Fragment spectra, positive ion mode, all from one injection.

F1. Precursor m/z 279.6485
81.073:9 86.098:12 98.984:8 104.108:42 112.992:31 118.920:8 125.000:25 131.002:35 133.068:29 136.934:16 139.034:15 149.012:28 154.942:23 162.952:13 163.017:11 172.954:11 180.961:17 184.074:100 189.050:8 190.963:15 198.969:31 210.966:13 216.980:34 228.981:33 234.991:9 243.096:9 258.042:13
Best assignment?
Likely inorganic or metal-containing ion. A better scan would help confirm this. Estimated probability 0.74. tR 6.8 min.

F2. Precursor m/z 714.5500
233.227:4[C17H29+] 245.228:6[C18H29+] 250.254:11[C17H32N+] 251.257:2 262.254:100[C18H32N+] 263.257:21 272.258:7[C16H34NO2+] 280.266:13[C18H34NO+] 281.267:3 504.478:6[C33H62NO2+] 505.481:3 516.479:25[C34H62NO2+] 517.482:9 518.491:5 534.488:15[C34H64NO3+] 535.492:7 696.542:7[C40H74NO8+ (H2O lost)] 697.545:3
What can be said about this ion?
A weak lead: HexCer 34:2;O3, C40H75NO9, [M+H]+. Estimated probability 0.53. tR 10.0 min.

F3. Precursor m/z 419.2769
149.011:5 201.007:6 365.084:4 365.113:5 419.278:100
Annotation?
Tentative composition C23H40NaO5+. A better scan would help confirm this. tR 7.7 min.

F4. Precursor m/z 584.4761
89.061:34[C4H9O2+] 133.087:99[C6H13O3+] 177.112:50[C8H17O4+] 178.117:8 221.143:8 327.203:16[C14H31O8+] 365.109:8 371.226:100[C16H35O9+] 372.233:12
What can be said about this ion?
Tentatively CCCCCCCCCCCCCCOCCOCCOCCOCCOCCOCCOCCOCCO or a related isomer (C30H62O9, [M+NH4]+). Likely class: Organooxygen compounds. Estimated probability 0.57. tR 8.5 min.
Candidates for C30H62O9 [M+NH4]+, with the chance of each: CCCCCCCCCCCCCCOCCOCCOCCOCCOCCOCCOCCOCCO 0.57 | not listed 0.43

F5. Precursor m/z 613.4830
105.072:6[C8H9+] 109.102:8[C8H13+] 119.088:6[C9H11+] 121.101:9[C9H13+] 135.117:9[C10H15+] 147.121:7 149.132:8[C11H17+] 159.120:9[C12H15+] 161.134:12[C12H17+] 163.149:6[C12H19+] 173.133:6[C13H17+] 175.147:7 217.197:7[C16H25+] 259.208:10[C18H27O+] 261.219:17 262.225:6 333.242:9[C21H33O3+] 335.255:31 336.263:7 337.275:21[C21H37O3+] 503.371:6 521.440:9[C36H57O2+ (C3H8O3 lost)] 539.450:7[C36H59O3+ (C3H6O2 lost)] 595.468:14 596.467:9 611.425:8 611.904:7 613.483:100[C39H65O5+ precursor]
What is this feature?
Composition C39H65O5+; not identified further. Likely class: Glycerolipids. Estimated probability 1.00. tR 10.2 min.

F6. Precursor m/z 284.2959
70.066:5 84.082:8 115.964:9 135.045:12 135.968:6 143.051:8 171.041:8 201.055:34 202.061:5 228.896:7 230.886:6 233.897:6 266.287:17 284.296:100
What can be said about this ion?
Tentative composition C18H38NO+. tR 9.9 min.

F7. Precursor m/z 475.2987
251.048:92[C12H12O4P+] 252.051:16 269.059:4 307.110:100[C16H20O4P+] 308.114:18 363.175:96[C20H28O4P+] 364.177:22 419.234:8[C24H36O4P+ (C4H8 lost)] 420.239:4
Best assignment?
Tentatively bis(2,4-ditert-butylphenyl) hydrogen phosphate, CC(C)(C)c1ccc(OP(=O)(O)Oc2ccc(C(C)(C)C)cc2C(C)(C)C)c(C(C)(C)C)c1 (C28H43O4P, [M+H]+). Likely class: Organic phosphoric acids and derivatives. Estimated probability 0.58. tR 8.3 min.
Candidates for C28H43O4P [M+H]+, with the chance of each: bis(2,4-ditert-butylphenyl) hydrogen phosphate, CC(C)(C)c1ccc(OP(=O)(O)Oc2ccc(C(C)(C)C)cc2C(C)(C)C)c(C(C)(C)C)c1 0.58 | not listed 0.42

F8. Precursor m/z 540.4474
89.062:22 133.087:100 134.095:8 177.113:22 239.153:10[C10H23O6+] 283.175:11 327.201:65[C14H31O8+] 328.200:11[C13H30NO8+] 365.107:11
Which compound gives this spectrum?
C28H62NO8+; most likely C28H58O8 as [M+NH4]+. No structure assigned. Likely class: Organooxygen compounds. Estimated probability 0.82. tR 8.5 min.
Candidates for C28H58O8 [M+NH4]+, with the chance of each: CCCCCCCCCCCCCCOCCOCCOCCOCCOCCOCCOCCO 0.51 | CCCCCCCCCCCCC(C)OCCOCCOCCOCCOCCOCCOCCO (in silico) 0.03 | not listed 0.46

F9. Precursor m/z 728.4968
157.103:3[C12H13+] 175.136:4[C9H19O3+] 184.076:10 233.174:3[C12H25O4+] 337.097:3 365.107:7 389.250:6 447.297:4 563.396:3 621.419:5[C32H62O9P+] 728.496:100[C39H71NO9P+ precursor]
Annotation?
Tentative composition C39H71NO9P+. A better scan would help confirm this. Estimated probability 0.68. tR 9.7 min.

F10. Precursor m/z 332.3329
91.056:6[C7H7+] 104.062:3 105.034:2 117.070:9[C9H9+] 119.055:2 119.086:100[C9H11+] 120.090:12 149.015:2 149.060:11 212.238:26[C14H30N+] 213.242:3 332.329:8
Identity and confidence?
[M]+ of C23H42N; probably dodecyl-[(4-ethylphenyl)methyl]-dimethylazanium, CCCCCCCCCCCC[N+](C)(C)Cc1ccc(CC)cc1 or a near isomer. Estimated probability 0.71. tR 7.3 min.
Candidates for C23H42N [M]+, with the chance of each: dodecyl-[(4-ethylphenyl)methyl]-dimethylazanium, CCCCCCCCCCCC[N+](C)(C)Cc1ccc(CC)cc1 0.71 | not listed 0.29

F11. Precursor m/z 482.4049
89.060:42 133.087:100 134.094:12 177.113:30 195.121:11 239.149:22[C10H23O6+] 283.175:79[C12H27O7+] 284.171:8[C11H26NO7+] 365.106:8
What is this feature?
C25H56NO7+; most likely C25H52O7 as [M+NH4]+. No structure assigned. Likely class: Organooxygen compounds. Estimated probability 0.88. tR 8.1 min.
Candidates for C25H52O7 [M+NH4]+, with the chance of each: CCCCCCCCCCCCCOCCOCCOCCOCCOCCOCCO 0.24 | CCCCCCCCCCCC(C)OCCOCCOCCOCCOCCOCCO (in silico) 0.08 | not listed 0.68

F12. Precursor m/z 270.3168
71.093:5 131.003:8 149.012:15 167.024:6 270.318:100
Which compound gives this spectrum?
Composition C18H40N+; not identified further. A better scan would help confirm this. tR 7.9 min.

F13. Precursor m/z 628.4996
89.061:43[C4H9O2+] 133.087:100[C6H13O3+] 177.115:39[C8H17O4+] 221.141:8[C10H21O5+] 283.172:6[C19H23O2+] 365.138:6 415.254:61[C18H39O10+] 416.260:15 625.041:9 628.502:9[C32H70NO10+ precursor]
Identity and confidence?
C32H70NO10+; most likely C32H66O10 as [M+NH4]+. No structure assigned. Likely class: Organooxygen compounds. Estimated probability 0.76. tR 8.5 min.
Candidates for C32H66O10 [M+NH4]+, with the chance of each: CCCCCCCCCCCCCCOCCOCCOCCOCCOCCOCCOCCOCCOCCO 0.29 | CCCCCCCCCCCCC(C)OCCOCCOCCOCCOCCOCCOCCOCCOCCO (in silico) 0.04 | not listed 0.67

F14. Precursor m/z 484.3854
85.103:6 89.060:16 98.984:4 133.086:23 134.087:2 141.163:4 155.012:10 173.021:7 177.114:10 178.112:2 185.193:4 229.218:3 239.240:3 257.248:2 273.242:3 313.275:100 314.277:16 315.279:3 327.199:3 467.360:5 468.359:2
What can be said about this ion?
C24H54NO8+; most likely C24H50O8 as [M+NH4]+. No structure assigned. Much of the strong signal is not assigned to this ion. tR 7.1 min.

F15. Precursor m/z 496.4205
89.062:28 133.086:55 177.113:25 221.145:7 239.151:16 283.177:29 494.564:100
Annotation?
C26H58NO7+; most likely C26H54O7 as [M+NH4]+. No structure assigned. tR 8.5 min.

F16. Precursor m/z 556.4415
89.060:27[C4H9O2+] 133.086:100[C6H13O3+] 134.092:7 177.114:33[C8H17O4+] 178.119:5 221.139:9[C10H21O5+] 239.158:4 283.173:6 327.200:5[C14H31O8+] 371.231:40[C16H35O9+] 372.232:7 556.441:5[C28H62NO9+ precursor]
Identity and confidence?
Tentatively Octaethylene glycol monododecyl ether, CCCCCCCCCCCCOCCOCCOCCOCCOCCOCCOCCOCCO or a related isomer (C28H58O9, [M+NH4]+). Likely class: Organooxygen compounds. Estimated probability 0.66. tR 7.7 min.
Candidates for C28H58O9 [M+NH4]+, with the chance of each: Octaethylene glycol monododecyl ether, CCCCCCCCCCCCOCCOCCOCCOCCOCCOCCOCCOCCO 0.66 | not listed 0.34

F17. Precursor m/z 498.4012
71.086:9[C5H11+] 85.102:13[C6H13+] 89.061:91[C4H9O2+] 113.137:8 133.087:100[C6H13O3+] 134.092:11 155.179:10[C11H23+] 177.115:42[C8H17O4+] 199.209:12[C13H27O+] 221.138:7[C10H21O5+] 243.235:14[C15H31O2+] 287.260:14 327.204:39[C14H31O8+] 481.373:31[C25H53O8+ (NH3 lost)] 482.351:7 482.390:7 495.575:7
Identity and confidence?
Tentatively CCCCCCCCCCCOCCOCCOCCOCCOCCOCCOCCO or a related isomer (C25H52O8, [M+NH4]+). Likely class: Organooxygen compounds. Estimated probability 0.54. tR 7.5 min.
Candidates for C25H52O8 [M+NH4]+, with the chance of each: CCCCCCCCCCCOCCOCCOCCOCCOCCOCCOCCO 0.54 | not listed 0.46

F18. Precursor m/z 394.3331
97.032:3 111.049:3 124.040:92[C6H6NO2+] 125.043:4 126.057:5[C6H8NO2+] 138.055:4[C7H8NO2+] 142.050:55[C6H8NO3+] 376.322:11[C24H42NO2+ (H2O lost)] 377.322:3 394.333:100[C24H44NO3+ precursor]
Best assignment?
Tentative composition C24H44NO3+. Estimated probability 0.53. tR 9.2 min.

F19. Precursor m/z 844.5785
99.083:1[C6H11O+] 115.078:2[C6H11O2+] 117.091:3[C6H13O2+] 157.105:2 157.124:2[C9H17O2+] 184.075:5 186.125:3[C11H17NNa+] 233.174:2[C12H25O4+] 244.166:2 365.105:3 387.232:1 389.251:1 447.293:5 448.297:2 505.332:5 563.379:6 564.367:2 621.420:3 622.419:2 679.464:4 737.498:3 795.527:1 842.577:1 844.580:100[C47H84NNaO8P+ precursor]
Which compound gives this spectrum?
Tentative composition C47H84NNaO8P+. This ion alone may not settle the call. Estimated probability 0.65. tR 10.5 min.

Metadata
Source given for the study: food metagenome
Mass spectrometer: maXis
Preparation in this study: Ethanol extraction of food and beverage samples; C18 reversed-phase UHPLC; Bruker maXis Impact Q-TOF; positive polarity LC-MS/MS with ramped collision energies.
Sample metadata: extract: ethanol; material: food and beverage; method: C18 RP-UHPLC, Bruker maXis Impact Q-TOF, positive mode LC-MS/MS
Title: Global Foodomics dataset 3500
Repository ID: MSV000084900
